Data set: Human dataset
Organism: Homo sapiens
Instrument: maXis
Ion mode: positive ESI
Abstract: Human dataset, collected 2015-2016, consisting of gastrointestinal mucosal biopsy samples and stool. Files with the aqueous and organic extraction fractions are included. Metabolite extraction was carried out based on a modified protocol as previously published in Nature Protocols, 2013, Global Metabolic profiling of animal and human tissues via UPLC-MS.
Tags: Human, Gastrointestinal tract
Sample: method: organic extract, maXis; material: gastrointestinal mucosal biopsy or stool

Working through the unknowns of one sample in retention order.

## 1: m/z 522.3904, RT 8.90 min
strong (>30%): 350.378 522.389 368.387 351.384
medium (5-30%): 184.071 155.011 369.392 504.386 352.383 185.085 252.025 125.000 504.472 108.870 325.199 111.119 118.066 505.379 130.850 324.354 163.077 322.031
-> A weak lead: LPE O-22:1, C27H56NO6P, [M+H]+. Estimated probability 0.58.
Assigned peaks: 522.389 C27H57NO6P+ precursor; 368.387 C24H50NO+ loss of C3H7O5P; 350.378 C24H48N+ loss of C3H9O6P; 125.000 C2H6O4P+; 118.066 C8H8N+

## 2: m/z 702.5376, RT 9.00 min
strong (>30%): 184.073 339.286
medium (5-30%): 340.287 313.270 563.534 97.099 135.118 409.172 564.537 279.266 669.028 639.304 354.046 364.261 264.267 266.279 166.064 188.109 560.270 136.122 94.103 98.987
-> Ion formula C39H77NO7P+; adduct and structure open. Likely class: Glycerophospholipids. This scan alone may not settle the call. Estimated probability 0.95.
Assigned peaks: 564.537 C36H70NO3+ loss of C3H7O4P; 339.286 C21H39O3+; 313.270 C19H37O3+; 279.266 C19H35O+; 264.267 C18H34N+; 166.064 C12H8N+

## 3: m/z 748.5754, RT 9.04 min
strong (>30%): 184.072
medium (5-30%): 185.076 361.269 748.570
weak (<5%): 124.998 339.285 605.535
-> Probably PC 33:0, C41H82NO8P, as [M+H]+. Estimated probability 0.90.

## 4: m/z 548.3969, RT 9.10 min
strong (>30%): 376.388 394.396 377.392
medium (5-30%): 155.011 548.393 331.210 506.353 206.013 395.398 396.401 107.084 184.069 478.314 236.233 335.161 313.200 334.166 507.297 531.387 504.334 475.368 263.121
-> Losses from the precursor: C3H6 to 506.353. Formula: undetermined. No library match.

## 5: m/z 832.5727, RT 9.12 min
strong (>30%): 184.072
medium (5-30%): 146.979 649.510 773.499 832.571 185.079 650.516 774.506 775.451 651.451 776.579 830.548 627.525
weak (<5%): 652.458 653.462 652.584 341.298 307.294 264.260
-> Ion formula probably C44H83NO11P+. This scan alone may not settle the call. Estimated probability 0.68.
Assigned peaks: 832.571 C44H83NO11P+ precursor; 776.579 C42H83NO9P+ loss of C2O2; 773.499 C41H74O11P+ loss of C3H9N; 652.584 C40H78NO5+ loss of C4H5O6P; 185.079 C9H13O4+
Structure candidates for C44H82NO11P [M+H]+, most likely first: p-isopgf2-pc, CCCCCCCCCCCCCCCC(=O)OCC(COP(=O)([O-])OCC[N+](C)(C)C)OC(=O)CCCC=CCC1C(O)CC(O)C1C=CC(O)CCCCC 13%; none of these 87%

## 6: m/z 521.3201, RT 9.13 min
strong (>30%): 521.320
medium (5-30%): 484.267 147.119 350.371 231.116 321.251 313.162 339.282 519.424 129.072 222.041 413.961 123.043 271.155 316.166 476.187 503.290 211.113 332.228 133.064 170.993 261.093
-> Ion formula probably C31H46NaO5+. This ion alone may not settle the call.

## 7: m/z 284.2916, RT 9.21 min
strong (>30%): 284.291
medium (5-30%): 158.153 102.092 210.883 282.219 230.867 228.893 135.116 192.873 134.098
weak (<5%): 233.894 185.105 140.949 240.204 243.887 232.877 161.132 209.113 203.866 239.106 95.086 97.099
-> Formula: undetermined. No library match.

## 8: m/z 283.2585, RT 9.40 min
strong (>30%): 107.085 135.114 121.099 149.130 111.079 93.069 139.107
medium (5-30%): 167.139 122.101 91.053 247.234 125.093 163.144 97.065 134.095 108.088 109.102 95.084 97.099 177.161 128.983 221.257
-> Formula: undetermined. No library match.
